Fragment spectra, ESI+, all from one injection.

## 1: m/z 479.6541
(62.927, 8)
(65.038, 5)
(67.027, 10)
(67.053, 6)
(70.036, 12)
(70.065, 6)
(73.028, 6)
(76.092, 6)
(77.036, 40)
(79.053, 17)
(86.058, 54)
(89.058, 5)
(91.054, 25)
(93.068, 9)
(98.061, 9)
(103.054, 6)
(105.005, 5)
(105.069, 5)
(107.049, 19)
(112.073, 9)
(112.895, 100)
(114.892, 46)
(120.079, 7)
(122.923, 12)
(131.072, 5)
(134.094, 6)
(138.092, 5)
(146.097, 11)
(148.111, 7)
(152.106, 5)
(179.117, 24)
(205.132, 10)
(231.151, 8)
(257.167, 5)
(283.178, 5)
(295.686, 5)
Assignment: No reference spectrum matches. No formula scored well. Low-mass fragments fit 107.049 C7H7O+, 103.054 C8H7+, 73.028 C3H5O2+, 70.065 C4H8N+. Elutes at 6.5 min.

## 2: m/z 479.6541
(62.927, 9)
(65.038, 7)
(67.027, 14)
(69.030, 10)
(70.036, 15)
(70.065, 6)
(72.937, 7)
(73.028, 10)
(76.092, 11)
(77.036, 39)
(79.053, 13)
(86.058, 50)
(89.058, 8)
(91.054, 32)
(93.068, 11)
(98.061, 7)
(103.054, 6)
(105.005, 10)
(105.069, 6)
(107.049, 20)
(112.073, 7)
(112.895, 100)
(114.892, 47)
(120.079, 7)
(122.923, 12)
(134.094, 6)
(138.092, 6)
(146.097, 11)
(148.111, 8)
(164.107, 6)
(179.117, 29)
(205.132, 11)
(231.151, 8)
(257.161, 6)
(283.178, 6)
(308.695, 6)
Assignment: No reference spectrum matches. No formula scored well. Low-mass fragments fit 107.049 C7H7O+, 103.054 C8H7+, 73.028 C3H5O2+, 70.065 C4H8N+. Elutes at 6.4 min.

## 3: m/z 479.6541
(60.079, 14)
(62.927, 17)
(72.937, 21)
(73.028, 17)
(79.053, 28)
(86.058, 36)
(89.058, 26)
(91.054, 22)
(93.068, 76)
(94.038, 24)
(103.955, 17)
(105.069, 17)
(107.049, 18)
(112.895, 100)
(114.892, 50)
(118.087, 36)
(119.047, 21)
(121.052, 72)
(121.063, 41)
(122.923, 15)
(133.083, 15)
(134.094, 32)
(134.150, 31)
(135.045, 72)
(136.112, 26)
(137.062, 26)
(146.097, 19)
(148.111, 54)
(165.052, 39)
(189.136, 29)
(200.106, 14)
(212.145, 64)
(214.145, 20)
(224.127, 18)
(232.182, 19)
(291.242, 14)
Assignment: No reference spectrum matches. No formula scored well. Low-mass fragments fit 136.112 C9H14N+, 118.087 C5H12NO2+, 107.049 C7H7O+, 73.028 C3H5O2+. Elutes at 6.5 min.

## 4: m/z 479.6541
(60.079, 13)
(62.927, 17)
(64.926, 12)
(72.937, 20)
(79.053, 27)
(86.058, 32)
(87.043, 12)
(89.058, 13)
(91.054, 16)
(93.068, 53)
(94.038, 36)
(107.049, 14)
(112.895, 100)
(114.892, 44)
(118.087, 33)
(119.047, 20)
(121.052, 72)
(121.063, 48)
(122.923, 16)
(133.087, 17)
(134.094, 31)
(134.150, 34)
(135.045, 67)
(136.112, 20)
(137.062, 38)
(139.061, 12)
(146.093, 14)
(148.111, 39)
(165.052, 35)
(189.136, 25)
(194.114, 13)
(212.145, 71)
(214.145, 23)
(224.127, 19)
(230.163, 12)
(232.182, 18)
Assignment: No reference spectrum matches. No formula scored well. Low-mass fragments fit 139.061 C5H7N4O+, 136.112 C9H14N+, 118.087 C5H12NO2+, 107.049 C7H7O+. Elutes at 6.5 min.

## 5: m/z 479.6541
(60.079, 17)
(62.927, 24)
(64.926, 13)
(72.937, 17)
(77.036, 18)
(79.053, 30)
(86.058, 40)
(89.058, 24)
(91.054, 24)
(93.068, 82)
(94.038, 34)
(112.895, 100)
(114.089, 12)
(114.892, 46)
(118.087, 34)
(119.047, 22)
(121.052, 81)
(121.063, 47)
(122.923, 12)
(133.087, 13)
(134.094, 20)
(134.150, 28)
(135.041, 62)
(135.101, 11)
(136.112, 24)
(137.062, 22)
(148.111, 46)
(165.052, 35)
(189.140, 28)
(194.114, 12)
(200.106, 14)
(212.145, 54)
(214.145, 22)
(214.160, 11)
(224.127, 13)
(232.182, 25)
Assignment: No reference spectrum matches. No formula scored well. Low-mass fragments fit 136.112 C9H14N+, 118.087 C5H12NO2+. Elutes at 6.5 min.

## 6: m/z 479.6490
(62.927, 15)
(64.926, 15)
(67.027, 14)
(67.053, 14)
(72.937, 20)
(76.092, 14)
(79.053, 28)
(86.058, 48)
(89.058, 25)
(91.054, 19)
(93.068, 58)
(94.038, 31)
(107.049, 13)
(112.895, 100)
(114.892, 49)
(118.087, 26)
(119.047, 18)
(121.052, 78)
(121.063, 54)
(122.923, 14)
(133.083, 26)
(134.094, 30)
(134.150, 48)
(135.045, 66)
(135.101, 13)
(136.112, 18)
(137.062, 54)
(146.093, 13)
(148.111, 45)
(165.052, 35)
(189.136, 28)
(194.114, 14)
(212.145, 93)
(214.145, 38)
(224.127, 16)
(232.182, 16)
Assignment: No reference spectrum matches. No formula scored well. Low-mass fragments fit 136.112 C9H14N+, 118.087 C5H12NO2+, 107.049 C7H7O+. Elutes at 6.4 min.

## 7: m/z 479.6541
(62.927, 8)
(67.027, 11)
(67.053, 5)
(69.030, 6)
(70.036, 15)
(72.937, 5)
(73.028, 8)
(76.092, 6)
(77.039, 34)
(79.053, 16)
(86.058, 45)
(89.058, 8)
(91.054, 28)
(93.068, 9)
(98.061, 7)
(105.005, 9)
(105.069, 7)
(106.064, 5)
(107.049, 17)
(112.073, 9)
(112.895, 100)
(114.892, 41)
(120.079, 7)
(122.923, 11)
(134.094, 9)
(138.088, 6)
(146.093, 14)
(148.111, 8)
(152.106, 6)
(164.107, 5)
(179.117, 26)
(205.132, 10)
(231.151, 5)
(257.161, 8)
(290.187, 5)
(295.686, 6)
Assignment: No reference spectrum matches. No formula scored well. Low-mass fragments fit 107.049 C7H7O+, 73.028 C3H5O2+. Elutes at 6.5 min.

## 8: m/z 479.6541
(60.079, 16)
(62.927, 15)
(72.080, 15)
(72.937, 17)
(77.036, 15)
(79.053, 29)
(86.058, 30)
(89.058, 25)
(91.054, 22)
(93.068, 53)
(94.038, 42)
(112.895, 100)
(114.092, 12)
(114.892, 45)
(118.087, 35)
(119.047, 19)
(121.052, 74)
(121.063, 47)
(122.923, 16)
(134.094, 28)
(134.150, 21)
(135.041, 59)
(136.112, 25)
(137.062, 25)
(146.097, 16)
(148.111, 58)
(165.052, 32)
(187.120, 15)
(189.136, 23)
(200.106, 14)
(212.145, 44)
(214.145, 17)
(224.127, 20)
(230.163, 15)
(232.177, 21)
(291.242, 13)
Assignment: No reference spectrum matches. No formula scored well. Low-mass fragments fit 136.112 C9H14N+, 118.087 C5H12NO2+. Elutes at 6.5 min.

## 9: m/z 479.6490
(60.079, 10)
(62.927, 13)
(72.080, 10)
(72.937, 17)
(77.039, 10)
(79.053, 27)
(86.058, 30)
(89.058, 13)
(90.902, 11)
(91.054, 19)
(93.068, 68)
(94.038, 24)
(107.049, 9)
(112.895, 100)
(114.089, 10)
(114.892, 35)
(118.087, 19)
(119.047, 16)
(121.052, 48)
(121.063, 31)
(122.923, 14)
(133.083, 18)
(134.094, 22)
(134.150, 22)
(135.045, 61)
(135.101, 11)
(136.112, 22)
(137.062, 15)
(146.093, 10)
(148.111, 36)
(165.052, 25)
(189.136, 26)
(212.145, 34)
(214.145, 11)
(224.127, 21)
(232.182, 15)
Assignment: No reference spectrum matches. No formula scored well. Low-mass fragments fit 136.112 C9H14N+, 118.087 C5H12NO2+, 107.049 C7H7O+. Elutes at 6.5 min.

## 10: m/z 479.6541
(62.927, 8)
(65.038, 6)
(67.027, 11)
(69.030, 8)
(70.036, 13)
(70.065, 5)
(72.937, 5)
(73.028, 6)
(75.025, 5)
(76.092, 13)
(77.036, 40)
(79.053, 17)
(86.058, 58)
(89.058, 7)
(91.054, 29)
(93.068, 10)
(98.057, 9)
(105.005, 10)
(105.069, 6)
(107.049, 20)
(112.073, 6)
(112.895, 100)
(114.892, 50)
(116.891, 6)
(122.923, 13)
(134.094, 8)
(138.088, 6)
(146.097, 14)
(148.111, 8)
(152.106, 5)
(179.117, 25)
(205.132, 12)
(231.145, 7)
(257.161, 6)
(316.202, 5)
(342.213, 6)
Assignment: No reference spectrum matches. No formula scored well. Low-mass fragments fit 107.049 C7H7O+, 73.028 C3H5O2+, 70.065 C4H8N+. Elutes at 6.4 min.

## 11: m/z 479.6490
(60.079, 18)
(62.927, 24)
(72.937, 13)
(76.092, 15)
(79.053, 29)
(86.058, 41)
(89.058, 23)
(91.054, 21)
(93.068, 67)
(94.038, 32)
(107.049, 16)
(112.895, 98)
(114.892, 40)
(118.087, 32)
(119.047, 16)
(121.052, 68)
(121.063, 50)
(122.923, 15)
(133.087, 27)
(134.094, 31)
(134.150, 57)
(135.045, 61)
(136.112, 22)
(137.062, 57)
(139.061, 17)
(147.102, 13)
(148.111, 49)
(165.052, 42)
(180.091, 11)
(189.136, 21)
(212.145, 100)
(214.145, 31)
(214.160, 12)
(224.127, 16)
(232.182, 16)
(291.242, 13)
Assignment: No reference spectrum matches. No formula scored well. Low-mass fragments fit 139.061 C5H7N4O+, 136.112 C9H14N+, 118.087 C5H12NO2+, 107.049 C7H7O+. Elutes at 6.4 min.

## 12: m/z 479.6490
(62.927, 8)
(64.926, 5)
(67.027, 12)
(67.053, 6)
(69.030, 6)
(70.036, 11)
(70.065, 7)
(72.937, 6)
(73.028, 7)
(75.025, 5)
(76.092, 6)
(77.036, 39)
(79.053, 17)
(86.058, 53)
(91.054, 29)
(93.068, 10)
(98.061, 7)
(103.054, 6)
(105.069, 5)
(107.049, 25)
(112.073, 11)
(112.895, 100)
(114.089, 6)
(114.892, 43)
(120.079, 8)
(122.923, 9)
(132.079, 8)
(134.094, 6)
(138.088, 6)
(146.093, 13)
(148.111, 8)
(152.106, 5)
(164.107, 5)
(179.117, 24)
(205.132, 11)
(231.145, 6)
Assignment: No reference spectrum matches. No formula scored well. Low-mass fragments fit 107.049 C7H7O+, 103.054 C8H7+, 73.028 C3H5O2+, 70.065 C4H8N+. Elutes at 6.5 min.

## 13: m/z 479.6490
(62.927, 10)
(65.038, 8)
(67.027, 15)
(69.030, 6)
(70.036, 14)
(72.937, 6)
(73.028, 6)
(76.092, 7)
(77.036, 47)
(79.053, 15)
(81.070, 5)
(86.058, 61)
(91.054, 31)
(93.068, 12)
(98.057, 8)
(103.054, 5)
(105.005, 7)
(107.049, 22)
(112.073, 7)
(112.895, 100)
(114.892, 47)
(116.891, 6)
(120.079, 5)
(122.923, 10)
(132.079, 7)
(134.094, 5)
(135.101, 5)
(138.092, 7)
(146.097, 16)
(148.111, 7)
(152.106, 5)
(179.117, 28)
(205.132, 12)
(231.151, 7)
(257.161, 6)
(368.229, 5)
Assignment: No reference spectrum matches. No formula scored well. Low-mass fragments fit 107.049 C7H7O+, 81.070 C6H9+, 73.028 C3H5O2+. Elutes at 6.5 min.

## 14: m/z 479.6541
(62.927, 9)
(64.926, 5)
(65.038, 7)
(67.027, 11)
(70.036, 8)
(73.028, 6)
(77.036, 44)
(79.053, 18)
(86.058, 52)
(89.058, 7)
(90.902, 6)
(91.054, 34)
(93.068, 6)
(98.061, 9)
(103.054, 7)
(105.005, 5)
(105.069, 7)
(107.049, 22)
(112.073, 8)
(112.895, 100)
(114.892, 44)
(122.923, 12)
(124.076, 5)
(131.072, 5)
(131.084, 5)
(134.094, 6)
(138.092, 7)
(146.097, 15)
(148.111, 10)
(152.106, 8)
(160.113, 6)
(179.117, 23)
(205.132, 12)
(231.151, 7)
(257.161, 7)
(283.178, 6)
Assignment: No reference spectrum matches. No formula scored well. Low-mass fragments fit 107.049 C7H7O+, 103.054 C8H7+, 73.028 C3H5O2+. Elutes at 6.5 min.

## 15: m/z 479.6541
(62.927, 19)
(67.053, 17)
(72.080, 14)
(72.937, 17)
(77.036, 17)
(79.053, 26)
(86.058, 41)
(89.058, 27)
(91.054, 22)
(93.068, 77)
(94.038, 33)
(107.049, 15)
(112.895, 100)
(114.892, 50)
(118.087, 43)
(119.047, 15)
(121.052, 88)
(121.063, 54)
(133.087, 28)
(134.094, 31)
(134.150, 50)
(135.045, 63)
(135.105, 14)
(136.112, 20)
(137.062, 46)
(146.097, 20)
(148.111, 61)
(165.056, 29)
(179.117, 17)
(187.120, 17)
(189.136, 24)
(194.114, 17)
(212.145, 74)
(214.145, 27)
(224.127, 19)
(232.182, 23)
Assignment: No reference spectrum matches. No formula scored well. Low-mass fragments fit 136.112 C9H14N+, 118.087 C5H12NO2+, 107.049 C7H7O+. Elutes at 6.4 min.

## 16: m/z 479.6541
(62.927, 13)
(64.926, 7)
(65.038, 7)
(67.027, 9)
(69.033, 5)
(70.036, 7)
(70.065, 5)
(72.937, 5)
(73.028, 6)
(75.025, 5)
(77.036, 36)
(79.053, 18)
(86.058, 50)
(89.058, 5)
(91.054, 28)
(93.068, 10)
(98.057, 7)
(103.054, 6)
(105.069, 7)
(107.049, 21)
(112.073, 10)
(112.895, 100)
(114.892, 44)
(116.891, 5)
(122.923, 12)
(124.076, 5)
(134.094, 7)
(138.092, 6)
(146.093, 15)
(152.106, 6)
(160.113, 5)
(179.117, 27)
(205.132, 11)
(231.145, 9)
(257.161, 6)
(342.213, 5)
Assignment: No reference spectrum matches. No formula scored well. Low-mass fragments fit 124.076 C7H10NO+, 107.049 C7H7O+, 103.054 C8H7+, 73.028 C3H5O2+, 70.065 C4H8N+. Elutes at 6.5 min.

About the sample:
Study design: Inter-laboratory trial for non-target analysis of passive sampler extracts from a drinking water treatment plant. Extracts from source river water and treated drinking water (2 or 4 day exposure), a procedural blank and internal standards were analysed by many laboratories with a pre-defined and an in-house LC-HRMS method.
Sample metadata: run type: blank; method: in-house method, reversed-phase LC-HRMS
